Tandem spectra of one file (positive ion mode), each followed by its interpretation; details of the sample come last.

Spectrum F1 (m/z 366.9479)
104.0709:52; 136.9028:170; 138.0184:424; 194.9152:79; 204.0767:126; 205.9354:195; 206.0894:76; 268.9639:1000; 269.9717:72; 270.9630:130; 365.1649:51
Likely inorganic or metal-containing ion. Confidence 0.80. Observed at 0.2 min.

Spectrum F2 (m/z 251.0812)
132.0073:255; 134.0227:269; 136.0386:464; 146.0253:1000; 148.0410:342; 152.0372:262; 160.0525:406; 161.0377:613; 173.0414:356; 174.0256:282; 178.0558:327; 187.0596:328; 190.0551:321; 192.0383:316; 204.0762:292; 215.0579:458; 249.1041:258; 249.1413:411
Reads as calcium adduct ion (CaC9H18NO3Na+). Confidence 0.54. Observed at 2.5 min.

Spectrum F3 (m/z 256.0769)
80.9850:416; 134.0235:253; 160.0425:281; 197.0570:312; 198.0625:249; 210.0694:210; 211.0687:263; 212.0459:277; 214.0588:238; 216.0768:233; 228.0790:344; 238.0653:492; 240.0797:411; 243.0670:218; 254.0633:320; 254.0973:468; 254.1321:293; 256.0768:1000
Losses from the precursor: H2O to 238.0653, CH2O2 to 210.0694. Observed at 3.0 min.

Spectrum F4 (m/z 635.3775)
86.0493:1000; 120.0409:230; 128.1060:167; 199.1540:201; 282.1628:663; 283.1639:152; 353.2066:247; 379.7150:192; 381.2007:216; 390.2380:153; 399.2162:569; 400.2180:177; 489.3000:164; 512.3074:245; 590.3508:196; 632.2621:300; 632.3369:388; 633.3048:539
Losses from the precursor: CH3NO to 590.3508. Observed at 4.1 min.

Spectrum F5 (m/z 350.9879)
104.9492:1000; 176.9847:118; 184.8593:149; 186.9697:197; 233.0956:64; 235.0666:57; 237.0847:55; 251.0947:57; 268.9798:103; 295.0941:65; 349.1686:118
Likely inorganic or metal-containing ion. Confidence 0.80. Observed at 7.7 min.

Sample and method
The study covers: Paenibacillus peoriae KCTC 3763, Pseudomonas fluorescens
MS platform: impact HD
Run details: material: ground coffee culture extract; extract: 50% methanol in water; time: day 1
Study: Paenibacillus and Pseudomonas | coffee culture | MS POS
